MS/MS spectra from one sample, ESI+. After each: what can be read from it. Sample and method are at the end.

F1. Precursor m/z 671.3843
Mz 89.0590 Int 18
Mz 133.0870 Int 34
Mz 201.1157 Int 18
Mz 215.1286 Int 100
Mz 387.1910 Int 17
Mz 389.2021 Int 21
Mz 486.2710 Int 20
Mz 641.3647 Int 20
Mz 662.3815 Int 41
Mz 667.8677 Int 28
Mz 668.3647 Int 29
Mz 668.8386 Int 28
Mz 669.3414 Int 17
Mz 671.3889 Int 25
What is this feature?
Low-mass fragments fit 89.0590 C4H9O2+. Commonly read as 89.0590 (polyethylene glycol unit), though other structures fit. Retention time: 4.1 min.

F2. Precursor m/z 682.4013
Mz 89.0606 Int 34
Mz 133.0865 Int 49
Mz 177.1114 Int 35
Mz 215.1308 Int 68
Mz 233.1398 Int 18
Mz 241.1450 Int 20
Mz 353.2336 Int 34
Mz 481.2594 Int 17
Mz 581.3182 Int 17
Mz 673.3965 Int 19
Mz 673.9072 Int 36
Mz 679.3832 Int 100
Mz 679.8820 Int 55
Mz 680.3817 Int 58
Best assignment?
Tentative composition C32H60NO14+. Retention time: 4.1 min.

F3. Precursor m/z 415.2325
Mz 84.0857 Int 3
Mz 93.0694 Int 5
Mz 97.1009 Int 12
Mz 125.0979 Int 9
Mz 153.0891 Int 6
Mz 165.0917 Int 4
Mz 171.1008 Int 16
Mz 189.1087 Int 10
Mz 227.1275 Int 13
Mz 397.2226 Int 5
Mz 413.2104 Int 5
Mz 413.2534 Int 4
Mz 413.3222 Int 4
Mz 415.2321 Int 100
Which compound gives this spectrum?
Tentative composition C21H35O8+. Retention time: 4.1 min.

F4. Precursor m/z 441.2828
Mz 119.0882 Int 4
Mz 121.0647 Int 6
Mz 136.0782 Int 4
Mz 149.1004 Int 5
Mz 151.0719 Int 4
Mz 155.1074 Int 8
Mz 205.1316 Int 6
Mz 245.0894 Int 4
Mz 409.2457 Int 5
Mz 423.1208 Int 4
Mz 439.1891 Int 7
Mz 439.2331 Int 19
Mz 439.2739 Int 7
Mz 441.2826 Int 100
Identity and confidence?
Low-mass fragments fit 121.0647 C8H9O+. Retention time: 4.1 min.

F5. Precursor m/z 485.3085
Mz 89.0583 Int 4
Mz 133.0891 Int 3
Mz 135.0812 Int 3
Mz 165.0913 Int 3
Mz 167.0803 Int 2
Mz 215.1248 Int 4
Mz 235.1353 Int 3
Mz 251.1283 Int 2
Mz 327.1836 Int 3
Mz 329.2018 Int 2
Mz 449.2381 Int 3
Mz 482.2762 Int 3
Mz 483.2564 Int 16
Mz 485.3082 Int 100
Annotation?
Low-mass fragments fit 165.0913 C10H13O2+. Retention time: 4.1 min.

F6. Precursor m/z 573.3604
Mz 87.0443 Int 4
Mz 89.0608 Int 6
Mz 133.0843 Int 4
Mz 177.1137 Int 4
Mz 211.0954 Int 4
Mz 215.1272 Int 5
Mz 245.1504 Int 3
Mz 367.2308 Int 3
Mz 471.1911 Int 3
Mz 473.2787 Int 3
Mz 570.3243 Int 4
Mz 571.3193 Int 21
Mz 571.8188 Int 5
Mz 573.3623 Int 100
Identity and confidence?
Low-mass fragments fit 87.0443 C4H7O2+. Retention time: 4.2 min.

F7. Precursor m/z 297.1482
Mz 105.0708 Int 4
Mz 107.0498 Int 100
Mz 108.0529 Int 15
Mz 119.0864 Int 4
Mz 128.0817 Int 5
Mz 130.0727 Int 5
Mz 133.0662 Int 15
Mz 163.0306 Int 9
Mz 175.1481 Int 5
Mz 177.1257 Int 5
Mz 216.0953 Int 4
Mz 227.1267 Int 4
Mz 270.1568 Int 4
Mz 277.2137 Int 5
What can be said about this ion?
Likely formula C19H20O3 ([M+H]+, ion C19H21O3+). A better scan would help confirm this. Estimated probability 0.73. Retention time: 4.2 min.
Fragment ions: 107.0498 C7H7O+

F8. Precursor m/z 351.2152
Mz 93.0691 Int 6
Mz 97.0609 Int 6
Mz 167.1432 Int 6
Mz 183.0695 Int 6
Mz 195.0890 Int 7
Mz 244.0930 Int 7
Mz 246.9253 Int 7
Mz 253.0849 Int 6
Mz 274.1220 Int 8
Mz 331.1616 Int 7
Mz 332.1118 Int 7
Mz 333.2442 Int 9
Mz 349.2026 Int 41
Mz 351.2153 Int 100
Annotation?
Tentative composition C20H31O5+. A better scan would help confirm this. Retention time: 4.2 min.
